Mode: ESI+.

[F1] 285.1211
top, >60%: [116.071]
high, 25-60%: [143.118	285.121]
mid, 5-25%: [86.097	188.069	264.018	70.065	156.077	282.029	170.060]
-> Likely formula C14H18N2O3 ([M+Na]+, ion C14H18N2NaO3+). Class: Carboxylic acids and derivatives. Estimated probability 0.70. Observed at 2.0 min.
Fragment ions: 70.065: C4H8N+ | 86.097: C5H12N+ (loss of C9H6NNaO3) | 116.071: C5H10NO2+ (loss of C9H8NNaO) | 143.118: C7H15N2O+ (loss of C7H3NaO2) | 170.060: C11H8NO+ (loss of C3H10NNaO2) | 188.069: C9H11NNaO2+ (loss of C5H7NO) | 285.121: C14H18N2NaO3+ precursor
Possible structures for C14H18N2O3 [M+Na]+ (probability): Prolylyphenylalanine, O=C(O)C(Cc1ccccc1)NC(=O)C1CCCN1: 0.20 | none of these: 0.80

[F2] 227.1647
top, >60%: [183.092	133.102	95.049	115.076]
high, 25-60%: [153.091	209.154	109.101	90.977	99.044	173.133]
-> Precursor loses H2O to 209.154, 3 H2O to 173.133. Fragments with one fitting formula: 115.076 C6H11O2+, 109.101 C8H13+, 99.044 C5H7O2+, 95.049 C6H7O+. No formula scored well. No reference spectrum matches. Observed at 2.3 min.

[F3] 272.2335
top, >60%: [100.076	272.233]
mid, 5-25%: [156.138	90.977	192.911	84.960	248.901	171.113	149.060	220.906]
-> Likely formula C14H29N3O2 ([M+H]+, ion C14H30N3O2+). Estimated probability 0.80. Observed at 1.3 min.
Fragment ions: 100.076: C5H10NO+ (loss of C9H20N2O) | 149.060: C9H9O2+ (loss of C5H21N3) | 156.138: C9H18NO+ (loss of C5H12N2O) | 171.113: C8H15N2O2+ (loss of C6H15N) | 272.233: C14H30N3O2+ precursor
Possible structures for C14H29N3O2 [M+H]+ (probability): CCCCC(=O)NCCCCNCCCNC(C)=O (in silico): 0.17 | CCC(C)C(=O)NCCCCNCCCNC(C)=O (in silico): 0.03 | none of these: 0.80

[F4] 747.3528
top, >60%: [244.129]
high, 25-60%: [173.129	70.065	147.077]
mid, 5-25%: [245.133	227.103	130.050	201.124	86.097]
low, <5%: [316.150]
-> Fragments with one fitting formula: 173.129 C8H17N2O2+, 147.077 C5H11N2O3+, 130.050 C5H8NO3+, 86.097 C5H12N+, 70.065 C4H8N+. No formula scored well. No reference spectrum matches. Observed at 1.3 min.

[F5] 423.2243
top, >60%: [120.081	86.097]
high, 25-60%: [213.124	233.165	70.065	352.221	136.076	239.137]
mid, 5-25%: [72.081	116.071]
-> Likely formula C20H30N4O6 ([M+H]+, ion C20H31N4O6+). Class: Polypeptides. Estimated probability 0.88. Observed at 2.2 min.
Fragment ions: 70.065: C4H8N+ | 72.081: C4H10N+ | 86.097: C5H12N+ | 116.071: C5H10NO2+ | 120.081: C8H10N+ | 136.076: C8H10NO+ | 213.124: C10H17N2O3+ | 233.165: C14H21N2O+ (loss of C6H10N2O5)

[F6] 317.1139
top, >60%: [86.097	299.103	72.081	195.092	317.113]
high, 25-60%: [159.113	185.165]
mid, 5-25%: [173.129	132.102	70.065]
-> Best ion formula, uncertain: C16H17N2O5+. Estimated probability 0.67. Observed at 2.2 min.
Fragment ions: 70.065: C4H8N+ | 72.081: C4H10N+ | 195.092: C13H11N2+ (loss of C3H6O5) | 299.103: C16H15N2O4+ (loss of H2O) | 317.113: C16H17N2O5+ precursor
Possible structures for C16H16N2O5 [M+H]+ (probability): O=C(O)C(O)C(O)CC(O)c1nccc2c1[nH]c1ccccc12 (in silico): 0.13 | none of these: 0.87

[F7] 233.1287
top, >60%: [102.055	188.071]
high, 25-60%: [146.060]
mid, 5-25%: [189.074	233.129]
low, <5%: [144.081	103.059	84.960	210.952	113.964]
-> Likely 2-(dimethylamino)-3-(1H-indol-3-yl)propanoic acid, CN(C)C(Cc1c[nH]c2ccccc12)C(=O)O (C13H16N2O2, [M+H]+). Class: Indoles and derivatives. Estimated probability 0.78. Observed at 1.6 min.
Fragment ions: 102.055: C4H8NO2+ from *C(C(=O)O)N(C)C | 144.081: C10H10N+ (loss of C3H7NO2) | 146.060: C9H8NO+ (loss of C4H9NO) | 188.071: C11H10NO2+ (loss of C2H7N) | 233.129: C13H17N2O2+ precursor
Possible structures for C13H16N2O2 [M+H]+ (probability): 2-(dimethylamino)-3-(1H-indol-3-yl)propanoic acid, CN(C)C(Cc1c[nH]c2ccccc12)C(=O)O: 0.78 | none of these: 0.22

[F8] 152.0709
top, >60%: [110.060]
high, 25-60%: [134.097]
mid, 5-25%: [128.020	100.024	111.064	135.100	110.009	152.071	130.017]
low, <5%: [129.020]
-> [M+H]+ of C8H9NO2; probably Acetaminophen, CC(=O)Nc1ccc(O)cc1 or a near isomer. Class: Phenols. Estimated probability 0.86. Observed at 1.7 min.
Fragment ions: 110.060: C6H8NO+ (loss of C2H2O) | 152.071: C8H10NO2+ precursor
Possible structures for C8H9NO2 [M+H]+ (probability): Acetaminophen, CC(=O)Nc1ccc(O)cc1: 0.45 | none of these: 0.55

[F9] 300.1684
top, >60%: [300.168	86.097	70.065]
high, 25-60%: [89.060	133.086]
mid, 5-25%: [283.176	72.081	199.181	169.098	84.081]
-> Likely 2-acetamido-N-(4-aminobutyl)-3-phenylpropanamide, CC(=O)NC(Cc1ccccc1)C(=O)NCCCCN (C15H23N3O2, [M+Na]+). Class: Carboxylic acids and derivatives. Another ion of the same compound would help confirm this. Estimated probability 0.70. Observed at 1.8 min.
Fragment ions: 70.065: C4H8N+ | 72.081: C4H10N+ from *CCCCN | 84.081: C5H10N+ | 86.097: C5H12N+ | 169.098: C8H13N2O2+ (loss of C7H10NNa) | 300.168: C15H23N3NaO2+ precursor

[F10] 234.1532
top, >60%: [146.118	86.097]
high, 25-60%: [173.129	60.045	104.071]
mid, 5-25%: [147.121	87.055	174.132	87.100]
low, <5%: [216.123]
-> Likely formula C10H20N2O4 ([M+H]+, ion C10H21N2O4+). Class: Carboxylic acids and derivatives. What was isolated is the M+1 isotope of that ion. Estimated probability 0.93. Observed at 1.9 min.

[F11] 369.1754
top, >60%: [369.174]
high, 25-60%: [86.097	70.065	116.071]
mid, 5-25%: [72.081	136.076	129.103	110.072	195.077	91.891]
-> Best ion formula, uncertain: C14H26N4NaO6+. A better scan would help confirm this. Estimated probability 0.69. Observed at 2.0 min.
Fragment ions: 70.065: C4H8N+ | 72.081: C4H10N+ | 86.097: C5H12N+ | 110.072: C5H8N3+ | 116.071: C5H10NO2+ | 129.103: C6H13N2O+ | 136.076: C8H10NO+ | 195.077: C9H11N2O3+ (loss of C5H15N2NaO3) | 369.174: C14H26N4NaO6+ precursor

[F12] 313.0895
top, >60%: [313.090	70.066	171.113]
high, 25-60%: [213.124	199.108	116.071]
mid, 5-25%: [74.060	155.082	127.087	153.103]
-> Fragments with one fitting formula: 155.082 C7H11N2O2+, 127.087 C6H11N2O+, 116.071 C5H10NO2+, 74.060 C3H8NO+, 70.066 C4H8N+. No formula scored well. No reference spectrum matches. Observed at 0.6 min.

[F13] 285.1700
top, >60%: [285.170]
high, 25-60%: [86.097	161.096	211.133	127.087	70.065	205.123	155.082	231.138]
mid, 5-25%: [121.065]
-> Precursor loses 3 H2O to 231.138. Fragments with one fitting formula: 127.087 C6H11N2O+, 121.065 C8H9O+, 86.097 C5H12N+, 70.065 C4H8N+. No formula scored well. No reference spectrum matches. Observed at 1.4 min.

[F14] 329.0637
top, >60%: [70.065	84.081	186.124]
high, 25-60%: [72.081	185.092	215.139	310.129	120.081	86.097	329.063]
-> Fragments with one fitting formula: 120.081 C8H10N+, 86.097 C5H12N+, 84.081 C5H10N+, 72.081 C4H10N+, 70.065 C4H8N+. No formula scored well. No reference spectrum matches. Observed at 0.6 min.

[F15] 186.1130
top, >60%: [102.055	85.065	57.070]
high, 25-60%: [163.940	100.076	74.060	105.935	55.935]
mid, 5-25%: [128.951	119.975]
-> Likely formula C9H15NO3 ([M+H]+, ion C9H16NO3+). Class: Carboxylic acids and derivatives. Estimated probability 0.81. Observed at 2.1 min.
Fragment ions: 57.070: C4H9+ (loss of C5H7NO3) | 74.060: C3H8NO+ (loss of C6H8O2) | 85.065: C5H9O+ (loss of C4H7NO2) | 100.076: C5H10NO+ (loss of C4H6O2) | 102.055: C4H8NO2+ (loss of C5H8O)
Possible structures for C9H15NO3 [M+H]+ (probability): N-[(3S)-2-oxooxolan-3-yl]pentanamide, CCCCC(=O)NC1CCOC1=O: 0.34 | N-isovaleryl-homoserine lactone, CC(C)CC(=O)NC1CCOC1=O: 0.25 | 2-methyl-N-[(3S)-2-oxooxolan-3-yl]butanamide, CCC(C)C(=O)NC1CCOC1=O (in silico): 0.03 | none of these: 0.38

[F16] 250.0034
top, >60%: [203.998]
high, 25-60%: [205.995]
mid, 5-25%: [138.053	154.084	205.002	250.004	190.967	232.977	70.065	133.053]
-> Precursor loses CH2O2 to 203.998. No formula scored well. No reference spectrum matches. Observed at 1.0 min.

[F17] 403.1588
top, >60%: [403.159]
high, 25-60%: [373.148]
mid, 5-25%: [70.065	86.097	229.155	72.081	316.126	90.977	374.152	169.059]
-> Precursor loses CH2O to 373.148. Fragments with one fitting formula: 86.097 C5H12N+, 72.081 C4H10N+, 70.065 C4H8N+. No formula scored well. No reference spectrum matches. Observed at 1.7 min.

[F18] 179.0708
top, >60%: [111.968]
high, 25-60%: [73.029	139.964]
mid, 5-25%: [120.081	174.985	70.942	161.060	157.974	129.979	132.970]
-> Precursor loses H2O to 161.060. Fragments with one fitting formula: 73.029 C3H5O2+. No formula scored well. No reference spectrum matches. Observed at 1.8 min.

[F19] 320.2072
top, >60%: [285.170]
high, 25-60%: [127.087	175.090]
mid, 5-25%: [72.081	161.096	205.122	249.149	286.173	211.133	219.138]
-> Likely formula C15H26O6 ([M+NH4]+, ion C15H30NO6+). Estimated probability 0.81. Observed at 1.4 min.
Fragment ions: 161.096: C11H13O+ (loss of C4H17NO5) | 205.122: C13H17O2+ (loss of C2H13NO4) | 211.133: C12H19O3+ (loss of C3H11NO3) | 219.138: C14H19O2+ (loss of CH11NO4) | 249.149: C15H21O3+ (loss of H9NO3) | 285.170: C15H25O5+ (loss of H2O + NH3)

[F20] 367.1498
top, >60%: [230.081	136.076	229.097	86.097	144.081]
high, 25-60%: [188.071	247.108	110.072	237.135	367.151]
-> Candidate ion formulas, none certain: C17H23N2O7+ (73% of fragment height). If right, neutral C17H22N2O7, [M+H]+. If C17H23N2O7+: assigned ions: 247.108 C13H15N2O3+, 230.081 C13H12NO3+, 229.097 C13H13N2O2+, 188.071 C11H10NO2+, 144.081 C10H10N+, 136.076 C8H10NO+, 86.097 C5H12N+. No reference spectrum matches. Observed at 1.4 min.

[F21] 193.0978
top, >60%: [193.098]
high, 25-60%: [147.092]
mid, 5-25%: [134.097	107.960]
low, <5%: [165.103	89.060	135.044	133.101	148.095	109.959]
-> Likely formula C10H12N2O2 ([M+H]+, ion C10H13N2O2+). Estimated probability 0.82. Observed at 2.3 min.
Fragment ions: 134.097: C9H12N+ (loss of CHNO2) | 135.044: C8H7O2+ (loss of C2H6N2) | 147.092: C9H11N2+ (loss of CH2O2) | 165.103: C9H13N2O+ (loss of CO) | 193.098: C10H13N2O2+ precursor

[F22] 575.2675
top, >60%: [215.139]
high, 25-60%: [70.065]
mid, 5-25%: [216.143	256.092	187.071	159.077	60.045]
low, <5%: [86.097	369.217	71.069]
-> Fragments with one fitting formula: 159.077 C6H11N2O3+, 70.065 C4H8N+, 60.045 C2H6NO+. No formula scored well. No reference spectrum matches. Observed at 0.9 min.

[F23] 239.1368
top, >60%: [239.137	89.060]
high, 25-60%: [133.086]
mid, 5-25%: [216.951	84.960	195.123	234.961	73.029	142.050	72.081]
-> Likely formula C10H20N2O3 ([M+Na]+, ion C10H20N2NaO3+). Class: Carboxylic acids and derivatives. Another ion of the same compound would help confirm this. Estimated probability 0.83. Observed at 1.1 min.
Fragment ions: 72.081: C4H10N+ (loss of C6H10NNaO3) | 73.029: C3H5O2+ (loss of C7H15N2NaO) | 89.060: C4H9O2+ (loss of C6H11N2NaO) | 133.086: C6H13O3+ (loss of C4H7N2Na) | 142.050: C6H8NO3+ (loss of C4H12NNa) | 239.137: C10H20N2NaO3+ precursor

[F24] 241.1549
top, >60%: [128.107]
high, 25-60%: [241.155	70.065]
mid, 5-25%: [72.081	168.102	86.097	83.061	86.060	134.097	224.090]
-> Likely formula C12H20N2O3 ([M+H]+, ion C12H21N2O3+). Estimated probability 0.82. Observed at 0.6 min.
Fragment ions: 70.065: C4H8N+ (loss of C8H13NO3) | 72.081: C4H10N+ (loss of C8H11NO3) | 83.061: C4H7N2+ (loss of C8H14O3) | 86.060: C4H8NO+ (loss of C8H13NO2) | 86.097: C5H12N+ (loss of C7H9NO3) | 128.107: C7H14NO+ (loss of C5H7NO2) | 134.097: C9H12N+ (loss of C3H9NO3) | 168.102: C9H14NO2+ (loss of C3H7NO) | 241.155: C12H21N2O3+ precursor

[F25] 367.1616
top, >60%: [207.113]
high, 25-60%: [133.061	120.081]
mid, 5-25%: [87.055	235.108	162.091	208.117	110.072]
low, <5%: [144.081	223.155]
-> Tentatively Ser-Phe-Asn, NC(=O)CC(NC(=O)C(Cc1ccccc1)NC(=O)C(N)CO)C(=O)O or a related isomer (C16H22N4O6, [M+H]+). Class: Polypeptides. Estimated probability 0.55. Observed at 0.5 min.
Fragment ions: 87.055: C3H7N2O+ | 110.072: C5H8N3+ | 120.081: C8H10N+ | 133.061: C4H9N2O3+ | 144.081: C10H10N+ | 162.091: C10H12NO+ | 207.113: C11H15N2O2+ (loss of C5H8N2O4) | 235.108: C12H15N2O3+ (loss of C4H8N2O3)
Possible structures for C16H22N4O6 [M+H]+ (probability): Ser-Phe-Asn, NC(=O)CC(NC(=O)C(Cc1ccccc1)NC(=O)C(N)CO)C(=O)O: 0.55 | none of these: 0.45

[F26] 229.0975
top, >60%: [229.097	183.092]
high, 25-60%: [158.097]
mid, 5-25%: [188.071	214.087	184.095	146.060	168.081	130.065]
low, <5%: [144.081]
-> [M+H]+ of C13H12N2O2; best candidate, uncertain: CC1=NC(C(=O)O)Cc2c1[nH]c1ccccc21. Estimated probability 0.56. Observed at 2.3 min.
Fragment ions: 130.065: C9H8N+ (loss of C4H5NO2) | 144.081: C10H10N+ (loss of C3H3NO2) | 146.060: C9H8NO+ (loss of C4H5NO) | 158.097: C11H12N+ (loss of C2HNO2) | 168.081: C12H10N+ (loss of CH3NO2) | 183.092: C12H11N2+ (loss of CH2O2) | 188.071: C11H10NO2+ (loss of C2H3N) | 229.097: C13H13N2O2+ precursor
Possible structures for C13H12N2O2 [M+H]+ (probability): CC1=NC(C(=O)O)Cc2c1[nH]c1ccccc21: 0.56 | none of these: 0.44

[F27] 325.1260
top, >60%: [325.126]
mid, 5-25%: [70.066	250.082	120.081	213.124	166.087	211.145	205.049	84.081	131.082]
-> Fragments with one fitting formula: 131.082 C5H11N2O2+, 120.081 C8H10N+, 84.081 C5H10N+, 70.066 C4H8N+. Candidate ion formulas, none certain: C12H17N6O5+ (67% of fragment height). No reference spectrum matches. Observed at 1.4 min.

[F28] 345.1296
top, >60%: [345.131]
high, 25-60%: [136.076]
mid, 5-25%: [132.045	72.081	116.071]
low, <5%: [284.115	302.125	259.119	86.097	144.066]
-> Best ion formula, uncertain: C14H21N2O8+. A better scan would help confirm this. Estimated probability 0.78. Observed at 1.2 min.
Fragment ions: 72.081: C4H10N+ | 86.097: C5H12N+ | 116.071: C5H10NO2+ | 132.045: C8H6NO+ | 136.076: C8H10NO+ | 144.066: C6H10NO3+ | 345.131: C14H21N2O8+ precursor

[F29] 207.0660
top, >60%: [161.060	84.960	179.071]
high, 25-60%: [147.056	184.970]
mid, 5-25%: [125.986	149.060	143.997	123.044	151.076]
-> Best ion formula, uncertain: C11H11O4+. Another ion of the same compound would help confirm this. Estimated probability 0.81. Observed at 1.8 min.
Fragment ions: 123.044: C7H7O2+ (loss of C4H4O2) | 149.060: C9H9O2+ (loss of C2H2O2) | 151.076: C9H11O2+ (loss of C2O2) | 161.060: C10H9O2+ (loss of CH2O2) | 179.071: C10H11O3+ (loss of CO)

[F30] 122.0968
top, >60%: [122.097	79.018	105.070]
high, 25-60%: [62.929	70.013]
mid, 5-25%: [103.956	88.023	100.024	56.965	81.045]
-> Ion formula C8H12N+; adduct and structure open. A better scan would help confirm this. Observed at 1.0 min.

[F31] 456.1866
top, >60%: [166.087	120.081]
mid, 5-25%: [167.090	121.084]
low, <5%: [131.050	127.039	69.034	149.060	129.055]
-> Best ion formula, uncertain: C21H30NO10+. Class: Carboxylic acids and derivatives. Estimated probability 0.82. Observed at 0.5 min.
Fragment ions: 120.081: C8H10N+ | 166.087: C9H12NO2+

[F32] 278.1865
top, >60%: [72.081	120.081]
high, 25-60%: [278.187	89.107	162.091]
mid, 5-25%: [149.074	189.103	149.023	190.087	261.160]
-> Likely 2-acetamido-N-(4-aminobutyl)-3-phenylpropanamide, CC(=O)NC(Cc1ccccc1)C(=O)NCCCCN (C15H23N3O2, [M+H]+). Class: Carboxylic acids and derivatives. Estimated probability 0.73. Observed at 1.7 min.
Fragment ions: 72.081: C4H10N+ from *CCCCN | 89.107: C4H13N2+ from *NCCCCN | 120.081: C8H10N+ phenylalanine immonium | 162.091: C10H12NO+ from *C(Cc1ccccc1)NC(C)=O | 189.103: C11H13N2O+ (loss of C4H11NO) | 190.087: C11H12NO2+ from *C(=O)C(Cc1ccccc1)NC(C)=O | 261.160: C15H21N2O2+ (loss of NH3) | 278.187: C15H24N3O2+ precursor
Possible structures for C15H23N3O2 [M+H]+ (probability): 2-acetamido-N-(4-aminobutyl)-3-phenylpropanamide, CC(=O)NC(Cc1ccccc1)C(=O)NCCCCN: 0.73 | none of these: 0.27

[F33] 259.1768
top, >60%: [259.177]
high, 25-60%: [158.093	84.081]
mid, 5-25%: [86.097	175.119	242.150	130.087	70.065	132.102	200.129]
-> Tentatively Arg-C5:0, CCCCC(=O)NC(CCCNC(=N)N)C(=O)O or a related isomer (C11H22N4O3, [M+H]+). The candidate was generated in silico. Class: Carboxylic acids and derivatives. Estimated probability 0.53. Observed at 0.9 min.
Fragment ions: 70.065: C4H8N+ (loss of C7H15N3O3) | 84.081: C5H10N+ (loss of C6H13N3O3) | 86.097: C5H12N+ (loss of C6H11N3O3) | 130.087: C6H12NO2+ (loss of C5H11N3O) | 132.102: C6H14NO2+ (loss of C5H9N3O) | 158.093: C6H12N3O2+ (loss of C5H11NO) | 175.119: C6H15N4O2+ (loss of C5H8O) | 200.129: C10H18NO3+ (loss of CH5N3) | 242.150: C11H20N3O3+ (loss of NH3) | 259.177: C11H23N4O3+ precursor
Possible structures for C11H22N4O3 [M+H]+ (probability): Arg-C5:0, CCCCC(=O)NC(CCCNC(=N)N)C(=O)O (in silico): 0.53 | CC(C)CC(=O)NC(CCCNC(=N)N)C(=O)O (in silico): 0.04 | none of these: 0.43

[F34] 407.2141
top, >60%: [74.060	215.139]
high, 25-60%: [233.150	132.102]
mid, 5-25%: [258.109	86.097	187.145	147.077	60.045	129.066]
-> Tentatively CC(C)CC(NC(=O)C(NC(=O)C(CO)NC(=O)C(N)CO)C(C)O)C(=O)O or a related isomer (C16H30N4O8, [M+H]+). Class: Polypeptides. Estimated probability 0.52. Observed at 0.8 min.
Fragment ions: 60.045: C2H6NO+ | 74.060: C3H8NO+ | 86.097: C5H12N+ | 129.066: C5H9N2O2+ | 132.102: C6H14NO2+ | 147.077: C5H11N2O3+ | 187.145: C9H19N2O2+ | 215.139: C10H19N2O3+ (loss of C6H12N2O5) | 233.150: C10H21N2O4+ (loss of C6H10N2O4) | 258.109: C10H16N3O5+ (loss of C6H15NO3)
Possible structures for C16H30N4O8 [M+H]+ (probability): CC(C)CC(NC(=O)C(NC(=O)C(CO)NC(=O)C(N)CO)C(C)O)C(=O)O: 0.33 | none of these: 0.67

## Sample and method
Sample origin: Homo sapiens
MS platform: Q Exactive
Study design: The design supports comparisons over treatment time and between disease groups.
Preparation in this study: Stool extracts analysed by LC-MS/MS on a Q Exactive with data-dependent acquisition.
Clinical group: inflammatory bowel disease
Material: feces
Time: week 2
Dataset: Untargeted Metabolomics Samples UCSD
